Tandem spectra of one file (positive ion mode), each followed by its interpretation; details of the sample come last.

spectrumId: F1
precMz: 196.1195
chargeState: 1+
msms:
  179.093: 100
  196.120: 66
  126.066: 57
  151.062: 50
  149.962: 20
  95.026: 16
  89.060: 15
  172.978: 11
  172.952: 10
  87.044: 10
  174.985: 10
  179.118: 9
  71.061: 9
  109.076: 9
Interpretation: Ion formula probably C8H14N5O+. This ion alone may not settle the call. (p = 0.87). Retention 0.4 min.
Peaks: 71.061 C3H7N2+ loss of C5H7N3O; 109.076 C6H9N2+ loss of C2H5N3O; 126.066 C5H8N3O+ loss of C3H6N2; 151.062 C6H7N4O+ loss of C2H7N; 179.093 C8H11N4O+ loss of NH3; 196.120 precursor

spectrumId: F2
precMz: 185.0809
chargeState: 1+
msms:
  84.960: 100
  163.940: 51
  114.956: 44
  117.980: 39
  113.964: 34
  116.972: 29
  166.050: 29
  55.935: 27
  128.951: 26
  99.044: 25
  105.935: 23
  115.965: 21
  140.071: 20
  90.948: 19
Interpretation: Ion C9H13O4+, likely [M+H]+ of C9H12O4; structure open. Much of the strong signal is not assigned to this ion. Retention 0.5 min.

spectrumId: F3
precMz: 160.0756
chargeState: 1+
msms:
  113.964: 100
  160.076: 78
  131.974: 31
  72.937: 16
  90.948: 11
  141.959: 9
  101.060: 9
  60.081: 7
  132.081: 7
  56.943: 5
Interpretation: Ion formula probably C10H10NO+. May be an in-source fragment. Much of the strong signal is not assigned to this ion. Retention 0.5 min.

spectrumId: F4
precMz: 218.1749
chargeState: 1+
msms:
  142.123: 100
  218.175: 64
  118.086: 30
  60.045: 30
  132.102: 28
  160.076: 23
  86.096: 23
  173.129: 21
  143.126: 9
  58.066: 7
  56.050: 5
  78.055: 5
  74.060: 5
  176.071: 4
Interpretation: Ion C11H24NO3+, likely [M+H]+ of C11H23NO3; structure open. (p = 0.71). Retention 0.5 min.
Peaks: 56.050 C3H6N+ loss of C8H18O3; 58.066 C3H8N+ loss of C8H16O3; 60.045 C2H6NO+ loss of C9H18O2; 74.060 C3H8NO+ loss of C8H16O2; 78.055 C2H8NO2+ loss of C9H16O; 86.096 C5H12N+ loss of C6H12O3; 118.086 C5H12NO2+ loss of C6H12O; 132.102 C6H14NO2+ loss of C5H10O; 142.123 C8H16NO+ loss of C3H8O2; 218.175 precursor

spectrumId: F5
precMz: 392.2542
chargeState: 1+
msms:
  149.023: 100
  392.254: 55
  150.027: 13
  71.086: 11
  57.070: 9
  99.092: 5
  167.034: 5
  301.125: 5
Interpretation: Ion formula probably C21H34N3O4+. This spectrum alone may not be enough to confirm it. (p = 0.65). Retention 0.5 min.
Peaks: 57.070 C4H9+; 71.086 C5H11+; 99.092 C5H11N2+; 149.023 C8H5O3+; 167.034 C8H7O4+; 392.254 precursor
Candidates for C21H33N3O4 [M+H]+, with the chance of each: CC(C)(C)C(=O)Nc1cc(NC(=O)C(C)(C)C)c(O)c(NC(=O)C(C)(C)C)c1 (in silico), p=0.11; not listed, p=0.89

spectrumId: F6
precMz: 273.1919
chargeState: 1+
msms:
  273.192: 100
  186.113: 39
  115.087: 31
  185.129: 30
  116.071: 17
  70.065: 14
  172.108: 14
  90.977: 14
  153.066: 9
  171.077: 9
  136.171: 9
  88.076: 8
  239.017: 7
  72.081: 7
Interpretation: Ion C12H25N4O3+, likely [M+H]+ of C12H24N4O3; structure open. (p = 0.74). Retention 0.7 min.
Peaks: 70.065 C4H8N+; 72.081 C4H10N+; 88.076 C4H10NO+ loss of C8H15N3O2; 115.087 C5H11N2O+ loss of C7H14N2O2; 116.071 C5H10NO2+ loss of C7H15N3O; 171.077 C7H11N2O3+ loss of C5H14N2; 172.108 C7H14N3O2+ loss of C5H11NO; 185.129 C9H17N2O2+ loss of C3H8N2O; 186.113 C9H16NO3+ loss of C3H9N3; 273.192 precursor
Candidates for C12H24N4O3 [M+H]+, with the chance of each: CCCC(=O)NC(CCCNC(=NC)NC)C(=O)O, p=0.29; not listed, p=0.71

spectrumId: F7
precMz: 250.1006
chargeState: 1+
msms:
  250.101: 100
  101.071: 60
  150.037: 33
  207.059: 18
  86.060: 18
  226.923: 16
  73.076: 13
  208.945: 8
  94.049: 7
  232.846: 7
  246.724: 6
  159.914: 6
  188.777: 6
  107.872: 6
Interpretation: Small ions: 86.060 C4H8NO+, 73.076 C3H9N2+. Formula candidates: C12H16N3OS+ (score 0.39, explains 49%). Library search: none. Retention 0.7 min.

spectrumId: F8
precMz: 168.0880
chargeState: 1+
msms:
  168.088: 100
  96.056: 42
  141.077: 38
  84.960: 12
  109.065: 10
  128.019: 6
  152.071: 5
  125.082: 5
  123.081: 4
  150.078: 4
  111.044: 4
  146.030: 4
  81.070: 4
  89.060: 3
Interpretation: Neutral losses: HCN to 141.077, HNCO to 125.082. Formula candidates: C6H10N5O+ (score 0.58, explains 43%). If right, neutral C6H9N5O, [M+H]+. Under C6H10N5O+: fragments: 150.078 C6H8N5+, 141.077 C5H9N4O+, 125.082 C5H9N4+, 96.056 C4H6N3+. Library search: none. Retention 0.8 min.

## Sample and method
Species: Homo sapiens
MS platform: Q Exactive
Clinical group: schizophrenia
Material: stool
Method: positive mode, Q Exactive
Dataset: Schizophrenia and aging study
